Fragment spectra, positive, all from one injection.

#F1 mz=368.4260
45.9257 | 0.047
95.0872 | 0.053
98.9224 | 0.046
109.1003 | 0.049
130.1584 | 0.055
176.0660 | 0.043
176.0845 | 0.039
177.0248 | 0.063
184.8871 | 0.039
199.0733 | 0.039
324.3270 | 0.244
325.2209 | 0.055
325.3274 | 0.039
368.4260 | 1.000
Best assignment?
Ion formula probably C25H54N+. A better scan would help confirm this. It comes off at 12.7 min.

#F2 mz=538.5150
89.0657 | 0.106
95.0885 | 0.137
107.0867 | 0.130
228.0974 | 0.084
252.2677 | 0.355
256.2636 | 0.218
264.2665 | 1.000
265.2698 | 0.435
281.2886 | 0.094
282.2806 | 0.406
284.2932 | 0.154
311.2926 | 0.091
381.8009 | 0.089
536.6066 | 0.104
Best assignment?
The ion is C34H68NO3+. A better scan would help confirm this. It comes off at 12.7 min.

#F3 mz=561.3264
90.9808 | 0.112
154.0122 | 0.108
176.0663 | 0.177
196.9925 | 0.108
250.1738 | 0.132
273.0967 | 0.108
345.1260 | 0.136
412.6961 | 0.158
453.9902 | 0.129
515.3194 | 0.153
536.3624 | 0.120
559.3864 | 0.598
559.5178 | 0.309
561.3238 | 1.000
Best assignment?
Losses from the precursor: CH2O2 to 515.3194. It comes off at 13.0 min.

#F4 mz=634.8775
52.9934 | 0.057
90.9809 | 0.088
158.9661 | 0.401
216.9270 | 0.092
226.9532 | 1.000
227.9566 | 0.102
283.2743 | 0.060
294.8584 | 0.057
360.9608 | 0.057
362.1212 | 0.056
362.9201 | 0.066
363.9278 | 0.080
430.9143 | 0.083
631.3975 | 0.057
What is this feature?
Likely inorganic or metal-containing ion. Confidence 0.65. It comes off at 13.2 min.

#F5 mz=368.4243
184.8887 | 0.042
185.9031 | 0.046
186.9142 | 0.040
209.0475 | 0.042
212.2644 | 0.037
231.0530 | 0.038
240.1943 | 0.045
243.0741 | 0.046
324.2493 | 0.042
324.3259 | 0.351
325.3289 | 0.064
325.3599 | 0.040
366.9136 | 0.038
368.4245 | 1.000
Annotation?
Ion formula probably C25H54N+. It comes off at 13.2 min.

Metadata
Organism or sample type: Mus musculus
Mass spectrometer: maXis
Sex: female
Genotype: specific pathogen free
Extract: ethanol-water (9:1)
Health: healthy
Method: extraction ethanol-water (9:1); C18 positive ESI
Dataset: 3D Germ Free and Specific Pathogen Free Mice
